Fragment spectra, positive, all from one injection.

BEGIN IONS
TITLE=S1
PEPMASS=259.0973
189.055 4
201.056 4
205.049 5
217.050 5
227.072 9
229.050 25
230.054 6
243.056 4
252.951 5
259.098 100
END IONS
The ion is C15H15O4+. A better scan would help confirm this. Observed at 3.7 min.
Peak assignments: 189.055 C11H9O3+ (loss of C4H6O); 201.056 C12H9O3+ (loss of C3H6O); 205.049 C11H9O4+ (loss of C4H6); 217.050 C12H9O4+ (loss of C3H6); 229.050 C13H9O4+ (loss of C2H6); 259.098 C15H15O4+ (precursor)
Chance of each structure for C15H14O4 [M+H]+: Xanthoxyletin, COc1c2c(cc3oc(=O)ccc13)OC(C)(C)C=C2: 0.17; Alloxanthoxyletin, COc1cc2oc(=O)ccc2c2c1C=CC(C)(C)O2: 0.11; 5-Methoxyseselin, COc1cc2c(c3oc(=O)ccc13)C=CC(C)(C)O2: 0.07; 5-methoxy-2,2-dimethylpyrano[3,2-h]chromen-9-one, COc1cc2ccc(=O)oc2c2c1C=CC(C)(C)O2: 0.07; 4-methoxy-8,8-dimethylpyrano[2,3-f]chromen-2-one, COc1cc(=O)oc2c3c(ccc12)OC(C)(C)C=C3: 0.04; other: 0.54

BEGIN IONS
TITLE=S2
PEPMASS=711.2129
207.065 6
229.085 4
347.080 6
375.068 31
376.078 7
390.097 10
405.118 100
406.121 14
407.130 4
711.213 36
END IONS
C32H39O18+; most likely C32H38O18 as [M+H]+. No structure assigned. Observed at 3.7 min.
Peak assignments: 207.065 C11H11O4+; 229.085 C14H13O3+; 347.080 C10H19O13+; 405.118 C20H21O9+; 407.130 C20H23O9+; 711.213 C32H39O18+ (precursor)

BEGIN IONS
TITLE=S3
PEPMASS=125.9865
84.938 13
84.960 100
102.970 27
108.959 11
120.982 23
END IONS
Reads as calcium adduct ion (CaC3H4NO2+). A better scan would help confirm this. Observed at 3.7 min.

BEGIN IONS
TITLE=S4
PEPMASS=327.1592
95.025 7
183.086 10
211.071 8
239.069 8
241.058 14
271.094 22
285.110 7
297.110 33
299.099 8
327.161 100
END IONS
Tentative composition C20H23O4+. Observed at 3.8 min.

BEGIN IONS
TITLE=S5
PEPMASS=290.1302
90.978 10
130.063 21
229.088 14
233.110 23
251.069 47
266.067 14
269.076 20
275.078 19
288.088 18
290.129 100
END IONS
The ion is C18H16N3O+. A better scan would help confirm this. Some main peaks are unassigned, so the spectrum may be mixed. Observed at 3.8 min.

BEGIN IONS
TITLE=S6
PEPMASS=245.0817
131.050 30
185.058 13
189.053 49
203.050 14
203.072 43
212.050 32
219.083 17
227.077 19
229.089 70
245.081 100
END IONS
C14H13O4+; most likely C14H12O4 as [M+H]+. No structure assigned. Observed at 3.8 min.

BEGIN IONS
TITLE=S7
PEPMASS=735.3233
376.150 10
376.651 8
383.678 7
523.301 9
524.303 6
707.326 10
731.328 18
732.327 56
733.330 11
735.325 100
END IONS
Tentative composition C37H44N8NaO7+. A better scan would help confirm this. Observed at 3.9 min.

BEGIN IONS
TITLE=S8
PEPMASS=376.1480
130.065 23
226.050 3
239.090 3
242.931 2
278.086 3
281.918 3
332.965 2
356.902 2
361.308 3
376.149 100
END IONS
Tentative composition C22H22N3OS+. A better scan would help confirm this. Observed at 4.0 min.
Peak assignments: 130.065 C9H8N+; 239.090 C16H15S+; 376.149 C22H22N3OS+ (precursor)

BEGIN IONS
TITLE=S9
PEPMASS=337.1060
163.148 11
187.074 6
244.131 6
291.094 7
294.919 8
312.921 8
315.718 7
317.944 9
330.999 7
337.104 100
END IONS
Tentative composition C18H18NaO5+. A better scan would help confirm this. Observed at 4.0 min.

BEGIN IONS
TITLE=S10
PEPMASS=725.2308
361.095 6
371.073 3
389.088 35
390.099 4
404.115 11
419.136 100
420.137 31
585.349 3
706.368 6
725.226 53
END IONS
Tentatively Natsudaidain 3-(4-O-3-hydroxy-3-methylglutaroylglucoside), COc1ccc(-c2oc3c(OC)c(OC)c(OC)c(OC)c3c(=O)c2OC2OC(CO)C(OC(=O)CC(C)(O)CC(=O)O)C(O)C2O)cc1OC or a related isomer (C33H40O18, [M+H]+). Observed at 4.1 min.
Peak assignments: 361.095 C11H21O13+; 389.088 C19H17O9+; 725.226 C33H41O18+ (precursor)
Chance of each structure for C33H40O18 [M+H]+: Natsudaidain 3-(4-O-3-hydroxy-3-methylglutaroylglucoside), COc1ccc(-c2oc3c(OC)c(OC)c(OC)c(OC)c3c(=O)c2OC2OC(CO)C(OC(=O)CC(C)(O)CC(=O)O)C(O)C2O)cc1OC: 0.43; COc1ccc(-c2oc3c(OC)c(OC)c(OC)c(OC)c3c(=O)c2OC2OC(COC(=O)CC(C)(O)CC(=O)O)C(O)C(O)C2O)cc1OC: 0.36; other: 0.21

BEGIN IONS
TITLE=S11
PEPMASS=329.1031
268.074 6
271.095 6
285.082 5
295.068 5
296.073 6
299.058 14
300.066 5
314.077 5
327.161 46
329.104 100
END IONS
C18H17O6+; most likely C18H16O6 as [M+H]+. No structure assigned. Observed at 4.1 min.

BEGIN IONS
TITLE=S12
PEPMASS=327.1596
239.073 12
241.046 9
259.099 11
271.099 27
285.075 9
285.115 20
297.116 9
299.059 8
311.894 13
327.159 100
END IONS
Tentative composition C20H23O4+. Observed at 4.1 min.

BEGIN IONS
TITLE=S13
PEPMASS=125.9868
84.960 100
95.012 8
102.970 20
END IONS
Reads as inorganic or metal-containing ion. Observed at 4.1 min.

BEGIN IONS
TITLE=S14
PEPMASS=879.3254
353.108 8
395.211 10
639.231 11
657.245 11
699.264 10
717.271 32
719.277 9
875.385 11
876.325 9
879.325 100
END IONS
Losses from the precursor: C6H10O5 to 717.271, C6H12O6 to 699.264. Observed at 4.2 min.

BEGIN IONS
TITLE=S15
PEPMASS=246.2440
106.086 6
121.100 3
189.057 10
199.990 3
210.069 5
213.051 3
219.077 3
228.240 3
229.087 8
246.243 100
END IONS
Tentative composition C14H32NO2+. A better scan would help confirm this. Observed at 4.2 min.

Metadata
Organism or sample type: Citrus sinensis
Instrument: maXis 4G
Preparation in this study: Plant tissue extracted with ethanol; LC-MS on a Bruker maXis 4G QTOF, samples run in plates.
Strain: Hamlin
Hlb disease rating: 1.5
Health: Survivor
Material: Budwood
Genotype: rootstock: Swingle
Data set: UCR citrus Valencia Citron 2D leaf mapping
